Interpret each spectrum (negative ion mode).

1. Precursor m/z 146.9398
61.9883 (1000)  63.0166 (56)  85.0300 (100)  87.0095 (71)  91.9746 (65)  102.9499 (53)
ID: Likely inorganic or metal-containing ion. This scan alone may not settle the call. The spectrum may be mixed. Eluted at 1019 s. CE 53.

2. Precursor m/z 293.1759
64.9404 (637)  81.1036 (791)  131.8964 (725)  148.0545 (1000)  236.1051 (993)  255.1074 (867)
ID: Ion formula probably C17H25O4-. This scan alone may not settle the call. Much of the strong signal is not assigned to this ion. Eluted at 1019 s. CE 53.

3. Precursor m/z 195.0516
71.0397 (442)  71.0638 (374)  73.0150 (338)  75.0091 (1000)(C2H3O3-)
ID: Ion formula probably C7H7N4O3-. Eluted at 1022 s. CE 53.

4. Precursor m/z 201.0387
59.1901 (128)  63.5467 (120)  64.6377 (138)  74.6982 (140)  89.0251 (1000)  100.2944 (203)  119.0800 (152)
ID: Ion formula probably C7H6N4NaO2-. This ion alone may not settle the call. Eluted at 1022 s. CE 53.

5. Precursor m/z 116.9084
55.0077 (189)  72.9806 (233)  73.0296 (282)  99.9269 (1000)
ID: Likely inorganic or metal-containing ion. The spectrum may be mixed. Eluted at 1023 s. CE 53.

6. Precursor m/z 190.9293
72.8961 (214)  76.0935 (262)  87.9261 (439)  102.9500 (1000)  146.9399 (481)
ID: Likely inorganic or metal-containing ion. Eluted at 1026 s. CE 53.

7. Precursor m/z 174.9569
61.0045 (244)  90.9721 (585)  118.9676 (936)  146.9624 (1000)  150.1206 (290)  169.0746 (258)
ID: Likely calcium adduct ion: CaC3H3O6-. Eluted at 1026 s. CE 53.

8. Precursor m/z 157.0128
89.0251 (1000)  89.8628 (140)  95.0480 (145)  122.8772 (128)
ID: Ion formula probably C5H2N4NaO-. This ion alone may not settle the call. Much of the strong signal is not assigned to this ion. Eluted at 1029 s. CE 53.

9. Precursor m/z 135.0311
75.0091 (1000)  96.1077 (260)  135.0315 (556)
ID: Ion formula probably C5H3N4O-. This scan alone may not settle the call. The spectrum may be mixed. Eluted at 1029 s. CE 53.

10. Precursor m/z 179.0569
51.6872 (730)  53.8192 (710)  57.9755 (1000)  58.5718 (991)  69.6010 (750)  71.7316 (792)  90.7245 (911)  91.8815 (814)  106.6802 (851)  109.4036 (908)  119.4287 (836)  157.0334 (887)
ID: Ion formula probably C7H7N4O2-. This scan alone may not settle the call. Much of the strong signal is not assigned to this ion. Eluted at 1032 s. CE 53.

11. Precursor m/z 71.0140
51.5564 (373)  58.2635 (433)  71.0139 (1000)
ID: Ion formula probably C3H3O2-. This ion alone may not settle the call. Eluted at 1033 s. CE 53.

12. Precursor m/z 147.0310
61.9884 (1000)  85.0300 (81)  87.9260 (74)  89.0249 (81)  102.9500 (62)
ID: No formula scored well. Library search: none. The spectrum may be mixed. Eluted at 1036 s. CE 53.

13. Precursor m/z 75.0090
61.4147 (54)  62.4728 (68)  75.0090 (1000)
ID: Ion formula C2H3O3-; adduct and structure open. This scan alone may not settle the call. Eluted at 1039 s. CE 53.

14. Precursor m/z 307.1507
70.9686 (122)  107.8961 (155)  145.0994 (1000)(C6H13N2O2-)  155.8419 (181)  179.0964 (175)(C10H13NO2-•)  232.8386 (144)  237.8241 (152)  307.1497 (247)(precursor)
ID: Tentatively fructosyl-lysine, NC(CCCCNCC(=O)C(O)C(O)C(O)CO)C(=O)O (C12H24N2O7, [M-H]-). Eluted at 1039 s. CE 53.
Structure candidates for C12H24N2O7 [M-H]-, most likely first: fructosyl-lysine, NC(CCCCNCC(=O)C(O)C(O)C(O)CO)C(=O)O: 56%; NCCCCC(NC1OC(CO)C(O)C(O)C1O)C(=O)O: 5%; not listed: 39%

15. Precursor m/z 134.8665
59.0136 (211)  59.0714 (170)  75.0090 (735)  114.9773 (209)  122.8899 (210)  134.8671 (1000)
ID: No formula scored well. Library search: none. The spectrum may be mixed. Eluted at 1039 s. CE 53.

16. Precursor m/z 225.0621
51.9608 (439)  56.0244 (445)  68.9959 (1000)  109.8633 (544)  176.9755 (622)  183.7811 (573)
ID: Ion formula probably C8H9N4O4-. This ion alone may not settle the call. Much of the strong signal is not assigned to this ion. Eluted at 1042 s. CE 53.

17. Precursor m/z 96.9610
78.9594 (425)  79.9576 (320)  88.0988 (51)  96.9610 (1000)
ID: Likely inorganic or metal-containing ion. This scan alone may not settle the call. Eluted at 1042 s. CE 53.

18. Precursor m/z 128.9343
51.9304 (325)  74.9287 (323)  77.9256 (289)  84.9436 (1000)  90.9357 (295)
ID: Likely inorganic or metal-containing ion. The spectrum may be mixed. Eluted at 1045 s. CE 53.

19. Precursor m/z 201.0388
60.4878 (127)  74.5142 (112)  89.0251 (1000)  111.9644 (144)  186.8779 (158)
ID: Ion formula probably C7H6N4NaO2-. This ion alone may not settle the call. Eluted at 1045 s. CE 53.

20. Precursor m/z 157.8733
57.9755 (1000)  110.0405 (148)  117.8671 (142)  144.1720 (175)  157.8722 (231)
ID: Likely inorganic or metal-containing ion. Eluted at 1046 s. CE 53.

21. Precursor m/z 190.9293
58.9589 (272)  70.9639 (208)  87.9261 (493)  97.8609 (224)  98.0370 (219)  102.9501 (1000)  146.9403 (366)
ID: Likely inorganic or metal-containing ion. Eluted at 1049 s. CE 53.

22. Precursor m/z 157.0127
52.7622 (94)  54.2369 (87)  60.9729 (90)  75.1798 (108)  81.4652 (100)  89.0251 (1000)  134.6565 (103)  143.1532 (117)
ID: Ion formula probably C5H2N4NaO-. This ion alone may not settle the call. Much of the strong signal is not assigned to this ion. Eluted at 1052 s. CE 53.

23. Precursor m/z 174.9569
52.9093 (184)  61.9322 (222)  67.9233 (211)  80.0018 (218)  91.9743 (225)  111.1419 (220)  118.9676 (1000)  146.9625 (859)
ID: Likely inorganic or metal-containing ion. Eluted at 1052 s. CE 53.

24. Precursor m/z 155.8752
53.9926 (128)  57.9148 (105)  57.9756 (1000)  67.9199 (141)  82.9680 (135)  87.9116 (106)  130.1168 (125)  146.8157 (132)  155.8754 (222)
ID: Likely inorganic or metal-containing ion. Eluted at 1052 s. CE 53.

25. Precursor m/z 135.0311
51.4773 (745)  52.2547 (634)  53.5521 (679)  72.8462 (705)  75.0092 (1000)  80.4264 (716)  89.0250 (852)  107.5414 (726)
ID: Ion formula probably C5H3N4O-. This scan alone may not settle the call. The spectrum may be mixed. Eluted at 1052 s. CE 53.

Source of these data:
Sample origin: Rattus norvegicus
Acquired on: Thermo Q Exactive Orbitrap
Study design: Untargeted serum metabolomics of rats tested the effect of chronic social isolation, a depression model, and of chronic fluoxetine treatment. Group-housed control and isolated rats received fluoxetine or saline vehicle for 3 weeks.
Preparation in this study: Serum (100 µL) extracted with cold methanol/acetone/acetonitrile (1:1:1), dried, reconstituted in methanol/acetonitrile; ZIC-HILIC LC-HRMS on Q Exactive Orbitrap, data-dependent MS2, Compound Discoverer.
Dose: 15 mg/kg/day
Treatment: fluoxetine
Time: 3 weeks treatment
Material: serum
Health: control (group housed)
Data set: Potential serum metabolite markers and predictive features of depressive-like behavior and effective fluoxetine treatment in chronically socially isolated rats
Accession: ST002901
